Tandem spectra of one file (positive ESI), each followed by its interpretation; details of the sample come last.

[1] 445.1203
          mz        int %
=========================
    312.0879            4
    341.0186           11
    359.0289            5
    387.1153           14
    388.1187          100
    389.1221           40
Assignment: Likely metal adduct ion. RT 16.6 min.

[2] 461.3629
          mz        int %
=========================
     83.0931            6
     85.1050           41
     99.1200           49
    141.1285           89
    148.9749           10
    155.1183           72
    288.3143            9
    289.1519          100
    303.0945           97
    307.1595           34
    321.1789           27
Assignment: The ion is C29H49O4+. A better scan would help confirm this. Much of the strong signal is not assigned to this ion. RT 16.6 min.

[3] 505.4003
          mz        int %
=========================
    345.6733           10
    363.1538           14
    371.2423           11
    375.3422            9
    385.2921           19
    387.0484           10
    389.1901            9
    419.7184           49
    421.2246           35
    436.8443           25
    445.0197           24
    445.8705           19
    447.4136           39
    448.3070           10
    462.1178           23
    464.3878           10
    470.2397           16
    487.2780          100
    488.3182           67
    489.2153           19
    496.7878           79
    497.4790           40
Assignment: Tentative composition C30H53N2O4+. A better scan would help confirm this. Much of the strong signal is not assigned to this ion. RT 16.7 min.

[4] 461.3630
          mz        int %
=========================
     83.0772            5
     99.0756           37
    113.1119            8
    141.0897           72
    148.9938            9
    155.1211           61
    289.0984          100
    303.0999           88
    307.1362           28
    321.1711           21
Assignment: Tentative composition C29H49O4+. A better scan would help confirm this. Much of the strong signal is not assigned to this ion. RT 16.8 min.

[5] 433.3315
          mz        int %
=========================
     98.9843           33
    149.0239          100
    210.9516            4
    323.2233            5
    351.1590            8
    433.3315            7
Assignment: Fragment formulas: 323.2233 C19H31O4+, 149.0239 C8H5O3+. Tentative composition C27H45O4+. RT 16.8 min.
Structure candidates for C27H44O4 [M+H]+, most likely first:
- 2-O-decyl 1-O-nonyl benzene-1,2-dicarboxylate, CCCCCCCCCCOC(=O)c1ccccc1C(=O)OCCCCCCCCC, p=16%
- other, p=84%

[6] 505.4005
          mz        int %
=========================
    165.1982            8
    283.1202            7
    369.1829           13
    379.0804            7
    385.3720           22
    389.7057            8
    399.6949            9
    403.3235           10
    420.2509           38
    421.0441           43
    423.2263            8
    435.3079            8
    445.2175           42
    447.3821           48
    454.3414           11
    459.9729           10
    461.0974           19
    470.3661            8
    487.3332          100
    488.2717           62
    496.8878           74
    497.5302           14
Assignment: Tentative composition C30H53N2O4+. A better scan would help confirm this. Much of the strong signal is not assigned to this ion. RT 16.9 min.

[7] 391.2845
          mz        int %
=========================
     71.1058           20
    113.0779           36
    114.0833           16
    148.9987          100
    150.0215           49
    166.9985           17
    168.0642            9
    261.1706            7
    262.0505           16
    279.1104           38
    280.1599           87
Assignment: Tentative composition C24H39O4+. A better scan would help confirm this. Much of the strong signal is not assigned to this ion. RT 16.9 min.

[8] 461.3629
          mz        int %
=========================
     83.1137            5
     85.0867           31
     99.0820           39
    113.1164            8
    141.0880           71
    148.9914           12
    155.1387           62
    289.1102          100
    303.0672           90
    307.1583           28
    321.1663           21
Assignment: Tentative composition C29H49O4+. A better scan would help confirm this. Much of the strong signal is not assigned to this ion. RT 17.0 min.

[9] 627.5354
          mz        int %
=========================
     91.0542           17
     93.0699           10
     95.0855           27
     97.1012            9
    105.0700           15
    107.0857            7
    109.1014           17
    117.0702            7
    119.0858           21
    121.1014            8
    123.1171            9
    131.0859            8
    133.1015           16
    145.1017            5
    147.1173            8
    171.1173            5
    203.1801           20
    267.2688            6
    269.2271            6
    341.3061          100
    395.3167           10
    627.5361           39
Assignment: Assigned ions: 341.3061 C21H41O3+, 203.1801 C15H23+, 119.0858 C9H11+, 95.0855 C7H11+. Tentative composition C41H71O4+. RT 17.0 min.

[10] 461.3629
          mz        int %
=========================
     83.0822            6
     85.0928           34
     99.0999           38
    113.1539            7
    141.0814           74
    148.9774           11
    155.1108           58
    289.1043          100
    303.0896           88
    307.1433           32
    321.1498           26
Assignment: Tentative composition C29H49O4+. A better scan would help confirm this. Much of the strong signal is not assigned to this ion. RT 17.2 min.

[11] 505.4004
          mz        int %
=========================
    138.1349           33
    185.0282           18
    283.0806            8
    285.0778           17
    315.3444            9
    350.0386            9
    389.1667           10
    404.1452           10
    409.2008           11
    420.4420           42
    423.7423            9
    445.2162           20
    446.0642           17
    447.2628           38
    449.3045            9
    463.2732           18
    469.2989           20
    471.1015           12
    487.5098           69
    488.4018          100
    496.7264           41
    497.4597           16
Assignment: Tentative composition C30H53N2O4+. A better scan would help confirm this. Much of the strong signal is not assigned to this ion. RT 17.2 min.

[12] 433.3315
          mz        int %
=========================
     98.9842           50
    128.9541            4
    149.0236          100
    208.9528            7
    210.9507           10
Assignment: Tentative composition C27H45O4+. RT 17.3 min.
Structure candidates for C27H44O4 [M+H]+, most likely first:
- 2-O-decyl 1-O-nonyl benzene-1,2-dicarboxylate, CCCCCCCCCCOC(=O)c1ccccc1C(=O)OCCCCCCCCC, p=16%
- other, p=84%

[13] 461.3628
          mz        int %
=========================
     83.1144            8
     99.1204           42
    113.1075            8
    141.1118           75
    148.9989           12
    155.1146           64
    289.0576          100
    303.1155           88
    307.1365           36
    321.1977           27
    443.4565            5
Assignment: The ion is C29H49O4+. A better scan would help confirm this. Much of the strong signal is not assigned to this ion. RT 17.4 min.

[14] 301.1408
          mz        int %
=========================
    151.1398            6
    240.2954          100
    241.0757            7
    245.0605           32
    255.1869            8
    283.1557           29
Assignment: Tentative composition C16H22NaO4+. A better scan would help confirm this. RT 17.5 min.

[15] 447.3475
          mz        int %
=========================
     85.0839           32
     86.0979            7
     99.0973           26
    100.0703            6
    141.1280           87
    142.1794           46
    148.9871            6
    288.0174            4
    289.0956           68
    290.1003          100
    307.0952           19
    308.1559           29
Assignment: Tentative composition C28H47O4+. Much of the strong signal is not assigned to this ion. RT 17.6 min.

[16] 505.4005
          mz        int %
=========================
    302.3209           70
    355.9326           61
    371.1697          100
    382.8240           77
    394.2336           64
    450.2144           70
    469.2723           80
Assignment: Tentative composition C30H53N2O4+. A better scan would help confirm this. RT 17.6 min.

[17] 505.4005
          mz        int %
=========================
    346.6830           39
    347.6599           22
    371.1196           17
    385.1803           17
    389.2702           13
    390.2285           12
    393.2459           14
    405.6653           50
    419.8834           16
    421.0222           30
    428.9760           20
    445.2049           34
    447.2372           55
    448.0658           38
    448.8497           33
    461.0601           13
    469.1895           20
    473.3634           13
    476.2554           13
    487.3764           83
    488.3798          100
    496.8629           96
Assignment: Tentative composition C30H53N2O4+. A better scan would help confirm this. RT 17.6 min.

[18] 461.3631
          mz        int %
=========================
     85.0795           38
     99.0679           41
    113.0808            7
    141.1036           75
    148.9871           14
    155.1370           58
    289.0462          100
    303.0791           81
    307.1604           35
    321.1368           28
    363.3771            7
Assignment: The ion is C29H49O4+. A better scan would help confirm this. Much of the strong signal is not assigned to this ion. RT 17.7 min.

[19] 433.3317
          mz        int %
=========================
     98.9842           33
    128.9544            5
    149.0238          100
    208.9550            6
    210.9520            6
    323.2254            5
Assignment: Tentative composition C27H45O4+. RT 17.8 min.
Structure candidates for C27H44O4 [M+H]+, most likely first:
- 2-O-decyl 1-O-nonyl benzene-1,2-dicarboxylate, CCCCCCCCCCOC(=O)c1ccccc1C(=O)OCCCCCCCCC, p=16%
- other, p=84%

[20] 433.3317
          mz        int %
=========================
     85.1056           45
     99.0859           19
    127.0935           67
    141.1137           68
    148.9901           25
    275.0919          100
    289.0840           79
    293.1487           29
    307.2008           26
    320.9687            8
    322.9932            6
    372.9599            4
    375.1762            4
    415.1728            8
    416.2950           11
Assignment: Tentative composition C27H45O4+. A better scan would help confirm this. Much of the strong signal is not assigned to this ion. RT 17.8 min.

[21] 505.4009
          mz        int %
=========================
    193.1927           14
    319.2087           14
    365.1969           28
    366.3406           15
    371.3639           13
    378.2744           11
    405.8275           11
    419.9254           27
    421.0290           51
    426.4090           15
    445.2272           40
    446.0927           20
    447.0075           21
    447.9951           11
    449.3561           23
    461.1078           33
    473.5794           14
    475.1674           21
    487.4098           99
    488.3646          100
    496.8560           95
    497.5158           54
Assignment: Tentative composition C30H53N2O4+. A better scan would help confirm this. Much of the strong signal is not assigned to this ion. RT 17.8 min.

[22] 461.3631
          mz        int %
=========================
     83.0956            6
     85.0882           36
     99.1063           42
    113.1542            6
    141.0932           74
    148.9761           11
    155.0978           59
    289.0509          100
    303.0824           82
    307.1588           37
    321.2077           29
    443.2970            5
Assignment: The ion is C29H49O4+. A better scan would help confirm this. Much of the strong signal is not assigned to this ion. RT 17.9 min.

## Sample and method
Species: Homo sapiens
Mass spectrometer: LTQ Velos ETD
Sample: method: LC-MS/MS lipidomics, positive mode; clinical group: reference population, no known metabolic disease; material: cerebrospinal fluid
Dataset: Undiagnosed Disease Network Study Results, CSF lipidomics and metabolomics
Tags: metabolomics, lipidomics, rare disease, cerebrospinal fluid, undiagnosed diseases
